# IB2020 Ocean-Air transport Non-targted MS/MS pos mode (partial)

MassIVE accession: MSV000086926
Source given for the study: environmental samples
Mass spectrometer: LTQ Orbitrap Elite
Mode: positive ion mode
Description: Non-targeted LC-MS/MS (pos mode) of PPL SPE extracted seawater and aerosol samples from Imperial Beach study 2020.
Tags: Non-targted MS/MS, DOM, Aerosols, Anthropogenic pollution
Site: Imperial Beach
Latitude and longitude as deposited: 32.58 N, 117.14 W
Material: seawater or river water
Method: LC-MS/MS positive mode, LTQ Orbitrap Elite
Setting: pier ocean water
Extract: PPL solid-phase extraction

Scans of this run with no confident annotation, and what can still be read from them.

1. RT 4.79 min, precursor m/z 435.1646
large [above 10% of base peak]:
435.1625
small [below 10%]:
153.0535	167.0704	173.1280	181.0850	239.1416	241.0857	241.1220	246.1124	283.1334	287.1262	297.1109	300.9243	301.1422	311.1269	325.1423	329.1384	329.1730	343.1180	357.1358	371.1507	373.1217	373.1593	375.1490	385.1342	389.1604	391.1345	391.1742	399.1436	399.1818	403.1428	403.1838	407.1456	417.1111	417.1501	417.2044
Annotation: Precursor loses CO2 to 391.1742. Peaks explained: 391.1742 C21H27O7+, 329.1730 C20H25O4+. Ion formula probably C22H27O9+.

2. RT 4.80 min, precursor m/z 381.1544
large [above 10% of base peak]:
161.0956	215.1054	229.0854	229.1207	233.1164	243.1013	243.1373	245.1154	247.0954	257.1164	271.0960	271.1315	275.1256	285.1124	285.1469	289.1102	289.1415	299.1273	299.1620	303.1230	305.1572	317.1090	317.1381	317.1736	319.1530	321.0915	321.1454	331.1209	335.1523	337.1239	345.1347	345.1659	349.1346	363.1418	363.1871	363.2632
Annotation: Precursor loses H2O to 363.1418, CH2O2 + H2O to 317.1381.

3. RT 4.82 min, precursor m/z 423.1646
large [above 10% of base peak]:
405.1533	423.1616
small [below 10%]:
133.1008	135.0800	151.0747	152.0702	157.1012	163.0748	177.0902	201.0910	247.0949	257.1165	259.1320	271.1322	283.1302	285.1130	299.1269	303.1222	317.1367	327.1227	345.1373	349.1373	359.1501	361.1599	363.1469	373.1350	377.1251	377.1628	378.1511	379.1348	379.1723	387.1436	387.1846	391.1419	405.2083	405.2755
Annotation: Precursor loses H2O to 405.1533, CO2 to 379.1723. Assigned ions: 405.1533 C21H25O8+, 379.1723 C20H27O7+, 317.1367 C18H21O5+, 303.1222 C17H19O5+, 299.1269 C18H19O4+, 133.1008 C10H13+. The ion is C21H27O9+.

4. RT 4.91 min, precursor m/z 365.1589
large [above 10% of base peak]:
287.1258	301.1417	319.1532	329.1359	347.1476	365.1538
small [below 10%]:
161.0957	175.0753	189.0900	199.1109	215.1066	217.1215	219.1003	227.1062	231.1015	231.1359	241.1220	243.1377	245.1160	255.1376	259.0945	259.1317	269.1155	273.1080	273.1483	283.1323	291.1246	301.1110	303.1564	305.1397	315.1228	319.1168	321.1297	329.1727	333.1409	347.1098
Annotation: Precursor loses H2O to 347.1476, 2 H2O to 329.1359, CH2O2 to 319.1532, CH2O2 + H2O to 301.1417. Ranked ion formulas (unconfirmed): C19H25O7+ (58% of fragment height). If right, neutral C19H24O7, [M+H]+.

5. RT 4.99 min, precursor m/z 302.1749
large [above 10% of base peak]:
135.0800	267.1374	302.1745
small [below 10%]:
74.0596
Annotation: Precursor loses H2O + NH3 to 267.1374. Assigned ions: 267.1374 C18H19O2+, 135.0800 C9H11O+, 74.0596 C3H8NO+. Tentatively 4-[2-[4-(3-amino-2-hydroxypropoxy)phenyl]propan-2-yl]phenol, CC(C)(c1ccc(O)cc1)c1ccc(OCC(O)CN)cc1 (C18H23NO3, [M+H]+).
Possible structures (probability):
- 0.60 4-[2-[4-(3-amino-2-hydroxypropoxy)phenyl]propan-2-yl]phenol, CC(C)(c1ccc(O)cc1)c1ccc(OCC(O)CN)cc1 as [M+H]+
- 0.03 4-[2-[4-(oxiran-2-ylmethoxy)phenyl]propan-2-yl]phenol, CC(C)(c1ccc(O)cc1)c1ccc(OCC2CO2)cc1 as [M+NH4]+
- 0.37 something else

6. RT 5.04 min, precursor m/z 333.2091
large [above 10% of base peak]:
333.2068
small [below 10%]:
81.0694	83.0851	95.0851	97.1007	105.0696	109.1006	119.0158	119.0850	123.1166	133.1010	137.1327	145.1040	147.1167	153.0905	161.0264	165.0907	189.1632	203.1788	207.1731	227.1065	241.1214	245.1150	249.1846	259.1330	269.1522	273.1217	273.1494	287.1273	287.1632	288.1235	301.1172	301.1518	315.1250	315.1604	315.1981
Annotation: Precursor loses H2O to 315.1981. Fragments with one fitting formula: 109.1006 C8H13+, 97.1007 C7H13+, 95.0851 C7H11+.

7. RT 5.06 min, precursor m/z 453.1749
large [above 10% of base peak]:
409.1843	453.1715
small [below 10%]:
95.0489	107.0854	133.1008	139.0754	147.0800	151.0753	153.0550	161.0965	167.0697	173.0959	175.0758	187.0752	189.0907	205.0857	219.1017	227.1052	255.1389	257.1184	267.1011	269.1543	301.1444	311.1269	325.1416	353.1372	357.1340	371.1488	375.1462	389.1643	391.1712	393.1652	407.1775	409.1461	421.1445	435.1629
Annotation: Precursor loses H2O to 435.1629, CO2 to 409.1843. Ion formula probably C22H29O10+. This spectrum alone may not be enough to confirm it.

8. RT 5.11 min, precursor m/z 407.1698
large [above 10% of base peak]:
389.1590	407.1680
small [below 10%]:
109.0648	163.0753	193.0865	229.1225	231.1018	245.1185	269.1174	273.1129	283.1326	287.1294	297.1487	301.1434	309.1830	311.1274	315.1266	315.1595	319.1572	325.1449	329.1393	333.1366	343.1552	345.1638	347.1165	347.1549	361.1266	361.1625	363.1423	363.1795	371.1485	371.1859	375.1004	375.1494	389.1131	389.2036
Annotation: Precursor loses CO2 to 363.1795, CH2O2 to 361.1625, C2H6O to 361.1266. Assigned ions: 389.1590 C21H25O7+, 363.1423 C19H23O7+. C21H27O8+; most likely C21H26O8 as [M+H]+. No structure assigned.

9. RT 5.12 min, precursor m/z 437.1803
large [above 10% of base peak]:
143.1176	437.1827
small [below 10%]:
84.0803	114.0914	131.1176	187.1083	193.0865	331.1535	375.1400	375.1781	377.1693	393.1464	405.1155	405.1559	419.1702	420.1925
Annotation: Fragments with one fitting formula: 143.1176 C7H15N2O+, 131.1176 C6H15N2O+, 84.0803 C5H10N+.

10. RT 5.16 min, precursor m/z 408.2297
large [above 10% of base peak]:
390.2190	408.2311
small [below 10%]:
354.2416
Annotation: Ion formula probably C23H35ClNO3+.

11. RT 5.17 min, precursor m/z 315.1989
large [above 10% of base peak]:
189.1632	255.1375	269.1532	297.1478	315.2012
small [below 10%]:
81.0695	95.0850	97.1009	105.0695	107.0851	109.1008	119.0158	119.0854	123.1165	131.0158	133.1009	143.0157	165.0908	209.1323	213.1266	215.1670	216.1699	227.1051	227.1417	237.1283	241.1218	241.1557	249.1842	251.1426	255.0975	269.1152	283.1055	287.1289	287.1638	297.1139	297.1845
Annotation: Fragments with one fitting formula: 109.1008 C8H13+, 97.1009 C7H13+, 95.0850 C7H11+.

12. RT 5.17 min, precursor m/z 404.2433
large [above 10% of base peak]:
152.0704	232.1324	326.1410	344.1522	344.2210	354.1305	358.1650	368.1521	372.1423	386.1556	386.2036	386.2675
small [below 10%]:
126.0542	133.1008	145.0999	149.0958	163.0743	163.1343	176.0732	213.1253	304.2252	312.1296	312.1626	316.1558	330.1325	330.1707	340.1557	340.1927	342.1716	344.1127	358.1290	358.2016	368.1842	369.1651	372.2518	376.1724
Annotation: Precursor loses C2H4O2 to 344.2210. Fragments with one fitting formula: 152.0704 C8H10NO2+, 133.1008 C10H13+, 126.0542 C6H8NO2+.

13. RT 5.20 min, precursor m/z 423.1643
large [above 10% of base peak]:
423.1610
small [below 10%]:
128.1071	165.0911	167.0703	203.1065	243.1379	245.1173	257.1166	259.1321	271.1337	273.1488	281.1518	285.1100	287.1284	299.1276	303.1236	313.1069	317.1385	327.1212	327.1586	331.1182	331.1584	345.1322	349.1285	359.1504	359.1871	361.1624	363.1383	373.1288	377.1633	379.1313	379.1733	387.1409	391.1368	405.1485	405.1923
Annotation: Precursor loses CH4O to 391.1368, 2 H2O to 387.1409, CO2 to 379.1733. Main product ions: 391.1368 C20H23O8+, 379.1733 C20H27O7+, 361.1624 C20H25O6+, 345.1322 C19H21O6+. Ion formula probably C21H27O9+.

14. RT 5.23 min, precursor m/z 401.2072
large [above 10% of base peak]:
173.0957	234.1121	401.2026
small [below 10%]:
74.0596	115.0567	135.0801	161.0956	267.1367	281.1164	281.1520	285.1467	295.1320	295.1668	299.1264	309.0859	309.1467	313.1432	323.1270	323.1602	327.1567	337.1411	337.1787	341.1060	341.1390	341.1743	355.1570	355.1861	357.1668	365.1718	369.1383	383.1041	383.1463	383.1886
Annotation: Fragments with one fitting formula: 135.0801 C9H11O+. Ranked ion formulas (unconfirmed): C22H29N2O5+ (52% of fragment height).

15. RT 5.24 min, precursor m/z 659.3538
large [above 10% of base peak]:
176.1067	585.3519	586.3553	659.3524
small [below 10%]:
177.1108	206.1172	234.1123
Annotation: Precursor loses C2H2O3 to 585.3519.
